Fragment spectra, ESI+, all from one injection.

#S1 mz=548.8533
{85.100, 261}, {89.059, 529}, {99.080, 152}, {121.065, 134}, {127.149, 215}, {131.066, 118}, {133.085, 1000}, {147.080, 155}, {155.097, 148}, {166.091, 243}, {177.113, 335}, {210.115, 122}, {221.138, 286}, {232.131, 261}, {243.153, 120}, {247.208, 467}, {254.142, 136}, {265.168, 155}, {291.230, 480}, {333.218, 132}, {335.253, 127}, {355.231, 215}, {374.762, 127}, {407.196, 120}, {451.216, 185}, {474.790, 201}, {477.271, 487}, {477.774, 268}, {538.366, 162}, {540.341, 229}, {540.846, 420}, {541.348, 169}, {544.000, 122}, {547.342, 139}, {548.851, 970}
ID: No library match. No confident formula. Small ions: 89.059 C4H9O2+, 85.100 C6H13+. Commonly read as 89.059 (polyethylene glycol unit), though other structures fit. tR 6.4 min.

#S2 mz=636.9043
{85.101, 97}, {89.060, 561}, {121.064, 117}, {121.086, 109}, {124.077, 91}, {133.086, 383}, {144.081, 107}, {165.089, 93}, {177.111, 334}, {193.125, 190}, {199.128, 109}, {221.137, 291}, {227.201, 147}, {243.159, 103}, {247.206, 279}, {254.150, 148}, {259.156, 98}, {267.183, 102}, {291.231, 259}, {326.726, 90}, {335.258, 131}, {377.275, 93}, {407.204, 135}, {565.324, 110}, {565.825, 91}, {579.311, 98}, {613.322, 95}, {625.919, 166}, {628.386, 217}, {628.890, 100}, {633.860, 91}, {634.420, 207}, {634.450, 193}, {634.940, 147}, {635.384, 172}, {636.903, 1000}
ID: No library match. No confident formula. Small ions: 144.081 C10H10N+, 133.086 C6H13O3+, 121.086 C5H13O3+, 89.060 C4H9O2+, 85.101 C6H13+. Commonly read as 133.086 (polyethylene glycol unit), 89.060 (polyethylene glycol unit), though other structures fit. tR 6.4 min.

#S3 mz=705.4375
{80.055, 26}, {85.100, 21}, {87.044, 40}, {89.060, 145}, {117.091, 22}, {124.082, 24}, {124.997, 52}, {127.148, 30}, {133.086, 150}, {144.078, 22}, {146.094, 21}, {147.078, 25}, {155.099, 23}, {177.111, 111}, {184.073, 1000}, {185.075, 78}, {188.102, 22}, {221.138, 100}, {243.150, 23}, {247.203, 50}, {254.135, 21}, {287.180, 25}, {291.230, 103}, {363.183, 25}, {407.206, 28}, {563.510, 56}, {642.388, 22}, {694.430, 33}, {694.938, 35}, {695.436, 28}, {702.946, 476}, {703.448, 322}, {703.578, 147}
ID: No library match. No confident formula. Small ions: 133.086 C6H13O3+, 89.060 C4H9O2+. tR 6.3 min.

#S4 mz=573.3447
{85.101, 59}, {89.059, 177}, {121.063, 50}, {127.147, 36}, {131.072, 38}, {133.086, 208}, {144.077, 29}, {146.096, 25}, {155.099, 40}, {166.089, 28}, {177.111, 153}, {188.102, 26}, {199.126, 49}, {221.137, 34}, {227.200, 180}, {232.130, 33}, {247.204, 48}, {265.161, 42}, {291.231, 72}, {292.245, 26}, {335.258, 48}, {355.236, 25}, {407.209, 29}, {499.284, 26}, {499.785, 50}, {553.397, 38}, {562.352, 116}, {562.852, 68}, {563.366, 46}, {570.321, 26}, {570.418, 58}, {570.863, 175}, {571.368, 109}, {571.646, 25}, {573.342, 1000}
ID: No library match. No confident formula. Small ions: 146.096 C10H12N+, 133.086 C6H13O3+, 127.147 C9H19+, 89.059 C4H9O2+, 85.101 C6H13+. Commonly read as 133.086 (polyethylene glycol unit), 89.059 (polyethylene glycol unit), though other structures fit. tR 6.4 min.

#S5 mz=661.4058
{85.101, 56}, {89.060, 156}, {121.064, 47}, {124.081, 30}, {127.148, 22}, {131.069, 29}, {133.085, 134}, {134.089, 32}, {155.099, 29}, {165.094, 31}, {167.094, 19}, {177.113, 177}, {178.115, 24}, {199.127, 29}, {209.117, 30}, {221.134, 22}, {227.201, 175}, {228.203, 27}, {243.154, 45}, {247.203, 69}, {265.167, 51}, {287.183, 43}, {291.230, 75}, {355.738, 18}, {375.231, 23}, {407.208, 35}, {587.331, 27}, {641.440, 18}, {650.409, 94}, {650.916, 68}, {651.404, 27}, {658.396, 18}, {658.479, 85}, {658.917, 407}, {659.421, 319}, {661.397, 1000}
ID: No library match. No confident formula. Small ions: 127.148 C9H19+, 89.060 C4H9O2+, 85.101 C6H13+. Commonly read as 89.060 (polyethylene glycol unit), though other structures fit. tR 6.3 min.

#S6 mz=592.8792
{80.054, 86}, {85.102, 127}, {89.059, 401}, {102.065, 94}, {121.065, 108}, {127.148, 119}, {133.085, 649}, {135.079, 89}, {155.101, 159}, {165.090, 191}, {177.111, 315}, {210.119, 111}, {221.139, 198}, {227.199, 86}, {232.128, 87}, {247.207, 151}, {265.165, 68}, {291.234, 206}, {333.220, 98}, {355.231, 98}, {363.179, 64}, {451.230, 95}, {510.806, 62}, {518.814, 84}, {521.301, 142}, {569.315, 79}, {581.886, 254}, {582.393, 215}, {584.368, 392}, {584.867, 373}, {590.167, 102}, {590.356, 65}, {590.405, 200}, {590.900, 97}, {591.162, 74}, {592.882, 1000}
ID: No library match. No confident formula. Small ions: 127.148 C9H19+, 102.065 C3H8N3O+, 89.059 C4H9O2+. Commonly read as 89.059 (polyethylene glycol unit), though other structures fit. tR 6.4 min.

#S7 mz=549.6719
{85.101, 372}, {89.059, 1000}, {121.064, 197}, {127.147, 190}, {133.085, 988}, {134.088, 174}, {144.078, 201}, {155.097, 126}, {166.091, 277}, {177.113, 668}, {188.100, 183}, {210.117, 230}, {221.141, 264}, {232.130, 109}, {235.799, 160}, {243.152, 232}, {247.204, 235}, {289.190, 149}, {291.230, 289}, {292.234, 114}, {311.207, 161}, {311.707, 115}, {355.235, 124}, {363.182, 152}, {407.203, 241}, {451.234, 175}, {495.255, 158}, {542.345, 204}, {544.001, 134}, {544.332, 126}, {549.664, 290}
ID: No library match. No confident formula. Small ions: 127.147 C9H19+, 89.059 C4H9O2+, 85.101 C6H13+. Commonly read as 89.059 (polyethylene glycol unit), though other structures fit. tR 6.3 min.

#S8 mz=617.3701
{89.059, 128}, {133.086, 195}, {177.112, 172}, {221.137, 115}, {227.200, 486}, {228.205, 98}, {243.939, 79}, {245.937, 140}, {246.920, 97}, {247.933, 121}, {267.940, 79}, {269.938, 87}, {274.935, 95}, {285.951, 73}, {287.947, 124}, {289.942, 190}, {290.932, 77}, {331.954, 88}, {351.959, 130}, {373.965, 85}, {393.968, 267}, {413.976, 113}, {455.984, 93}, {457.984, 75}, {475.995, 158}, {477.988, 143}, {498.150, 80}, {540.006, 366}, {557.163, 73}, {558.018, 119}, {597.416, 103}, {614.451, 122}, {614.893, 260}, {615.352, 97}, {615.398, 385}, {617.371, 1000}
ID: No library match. No confident formula. Small ions: 133.086 C6H13O3+, 89.059 C4H9O2+. Commonly read as 133.086 (polyethylene glycol unit), 89.059 (polyethylene glycol unit), though other structures fit. tR 6.4 min.

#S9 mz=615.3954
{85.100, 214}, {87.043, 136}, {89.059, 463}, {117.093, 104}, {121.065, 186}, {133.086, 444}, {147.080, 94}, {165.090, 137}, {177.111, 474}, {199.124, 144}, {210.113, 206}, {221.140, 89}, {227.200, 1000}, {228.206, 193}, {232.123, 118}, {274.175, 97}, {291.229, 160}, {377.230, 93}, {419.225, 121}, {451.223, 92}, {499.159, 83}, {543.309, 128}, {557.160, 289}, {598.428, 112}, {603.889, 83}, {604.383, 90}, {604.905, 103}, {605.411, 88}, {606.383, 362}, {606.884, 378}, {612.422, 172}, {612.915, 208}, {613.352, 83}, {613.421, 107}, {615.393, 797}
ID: Fragment formulas: 227.200 C14H27O2+, 177.111 C8H17O4+. Tentative composition C29H59O13+. (p = 0.51). tR 6.4 min.

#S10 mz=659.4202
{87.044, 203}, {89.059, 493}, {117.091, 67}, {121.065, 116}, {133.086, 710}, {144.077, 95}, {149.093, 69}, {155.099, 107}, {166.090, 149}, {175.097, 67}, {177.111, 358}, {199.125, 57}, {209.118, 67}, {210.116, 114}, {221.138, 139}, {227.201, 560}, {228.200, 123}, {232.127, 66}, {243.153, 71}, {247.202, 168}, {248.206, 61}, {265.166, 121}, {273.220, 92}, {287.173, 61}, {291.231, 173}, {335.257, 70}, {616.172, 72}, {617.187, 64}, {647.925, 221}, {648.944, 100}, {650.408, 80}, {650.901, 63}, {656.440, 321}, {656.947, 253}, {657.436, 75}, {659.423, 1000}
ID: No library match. No confident formula. Small ions: 133.086 C6H13O3+, 117.091 C6H13O2+, 89.059 C4H9O2+, 87.044 C4H7O2+. Commonly read as 133.086 (polyethylene glycol unit), 89.059 (polyethylene glycol unit), though other structures fit. tR 6.3 min.

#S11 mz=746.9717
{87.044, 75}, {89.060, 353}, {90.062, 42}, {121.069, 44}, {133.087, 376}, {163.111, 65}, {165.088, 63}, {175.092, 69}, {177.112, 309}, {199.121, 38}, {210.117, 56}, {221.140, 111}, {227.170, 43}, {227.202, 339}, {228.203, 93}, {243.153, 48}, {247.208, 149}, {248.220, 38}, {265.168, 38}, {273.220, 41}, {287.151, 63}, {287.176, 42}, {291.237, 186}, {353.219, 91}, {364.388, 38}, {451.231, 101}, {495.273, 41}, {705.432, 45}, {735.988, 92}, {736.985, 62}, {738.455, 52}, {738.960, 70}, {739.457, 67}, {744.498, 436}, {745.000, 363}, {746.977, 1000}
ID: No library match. No confident formula. Small ions: 89.060 C4H9O2+, 87.044 C4H7O2+. Commonly read as 89.060 (polyethylene glycol unit), though other structures fit. tR 6.3 min.

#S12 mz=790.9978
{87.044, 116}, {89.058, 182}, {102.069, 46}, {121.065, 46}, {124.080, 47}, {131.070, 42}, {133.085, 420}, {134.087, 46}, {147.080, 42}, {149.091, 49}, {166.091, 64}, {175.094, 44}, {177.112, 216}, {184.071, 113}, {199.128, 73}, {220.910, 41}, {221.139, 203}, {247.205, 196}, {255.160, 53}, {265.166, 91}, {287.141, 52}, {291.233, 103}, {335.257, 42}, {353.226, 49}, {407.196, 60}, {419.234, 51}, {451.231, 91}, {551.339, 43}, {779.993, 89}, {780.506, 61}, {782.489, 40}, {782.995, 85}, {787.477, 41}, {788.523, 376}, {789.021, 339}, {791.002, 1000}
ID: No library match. No confident formula. Small ions: 149.091 C5H13N2O3+, 131.070 C6H11O3+, 121.065 C8H9O+, 89.058 C4H9O2+, 87.044 C4H7O2+. Commonly read as 89.058 (polyethylene glycol unit), though other structures fit. tR 6.3 min.

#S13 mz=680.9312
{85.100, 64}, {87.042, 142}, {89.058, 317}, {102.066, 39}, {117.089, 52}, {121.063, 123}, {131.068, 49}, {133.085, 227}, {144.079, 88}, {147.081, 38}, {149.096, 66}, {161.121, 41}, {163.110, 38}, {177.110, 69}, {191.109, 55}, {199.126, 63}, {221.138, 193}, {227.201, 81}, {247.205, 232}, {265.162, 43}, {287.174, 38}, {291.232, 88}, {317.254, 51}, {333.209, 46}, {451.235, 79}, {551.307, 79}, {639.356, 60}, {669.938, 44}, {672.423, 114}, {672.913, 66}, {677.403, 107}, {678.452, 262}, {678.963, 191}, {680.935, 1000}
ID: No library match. No confident formula. Small ions: 149.096 C10H13O+, 85.100 C6H13+. tR 6.3 min.

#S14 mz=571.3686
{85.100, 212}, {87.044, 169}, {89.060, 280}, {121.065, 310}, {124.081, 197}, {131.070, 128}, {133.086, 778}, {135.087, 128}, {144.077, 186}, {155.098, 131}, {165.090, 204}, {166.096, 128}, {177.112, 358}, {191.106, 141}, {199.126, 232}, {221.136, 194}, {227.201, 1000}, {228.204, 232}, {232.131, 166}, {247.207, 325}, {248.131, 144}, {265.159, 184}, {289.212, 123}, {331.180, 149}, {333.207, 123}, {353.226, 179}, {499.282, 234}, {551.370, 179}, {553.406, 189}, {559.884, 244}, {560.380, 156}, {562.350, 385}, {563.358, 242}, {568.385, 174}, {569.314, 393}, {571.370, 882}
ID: Assigned ions: 227.201 C14H27O2+, 177.112 C8H17O4+, 133.086 C6H13O3+, 121.065 C8H9O+, 89.060 C4H9O2+, 85.100 C6H13+. Tentative composition C27H55O12+. tR 6.4 min.

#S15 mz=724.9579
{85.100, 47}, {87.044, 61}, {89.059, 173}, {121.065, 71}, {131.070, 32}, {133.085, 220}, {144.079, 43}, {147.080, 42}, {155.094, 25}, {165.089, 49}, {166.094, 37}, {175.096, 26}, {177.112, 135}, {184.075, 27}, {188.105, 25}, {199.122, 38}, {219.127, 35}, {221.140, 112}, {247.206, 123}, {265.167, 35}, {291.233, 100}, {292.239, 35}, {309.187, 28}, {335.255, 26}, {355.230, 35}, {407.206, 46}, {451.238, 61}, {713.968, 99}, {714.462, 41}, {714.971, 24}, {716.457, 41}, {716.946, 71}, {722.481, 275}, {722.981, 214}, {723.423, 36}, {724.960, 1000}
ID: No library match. No confident formula. Small ions: 89.059 C4H9O2+, 87.044 C4H7O2+. Commonly read as 89.059 (polyethylene glycol unit), though other structures fit. tR 6.3 min.

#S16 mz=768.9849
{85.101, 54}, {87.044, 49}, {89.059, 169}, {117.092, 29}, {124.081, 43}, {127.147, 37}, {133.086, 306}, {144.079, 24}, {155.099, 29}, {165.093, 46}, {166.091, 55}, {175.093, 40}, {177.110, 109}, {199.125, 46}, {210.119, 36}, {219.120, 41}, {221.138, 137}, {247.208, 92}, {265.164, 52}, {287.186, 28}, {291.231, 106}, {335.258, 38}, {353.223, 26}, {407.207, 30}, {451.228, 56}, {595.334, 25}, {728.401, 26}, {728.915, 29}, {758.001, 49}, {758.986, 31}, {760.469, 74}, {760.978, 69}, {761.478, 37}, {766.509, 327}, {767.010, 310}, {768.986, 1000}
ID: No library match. No confident formula. Small ions: 133.086 C6H13O3+, 127.147 C9H19+, 89.059 C4H9O2+, 87.044 C4H7O2+, 85.101 C6H13+. Commonly read as 133.086 (polyethylene glycol unit), 89.059 (polyethylene glycol unit), though other structures fit. tR 6.3 min.

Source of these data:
Species: Homo sapiens
Mass spectrometer: maXis impact HD
Material: stool (fecal swab)
Method: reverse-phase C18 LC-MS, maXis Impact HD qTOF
Extract: 90% ethanol-water
Project: American Gut Phase 1 - Metabolomics
Keywords: human, stool, fecal, metabolome
Accession: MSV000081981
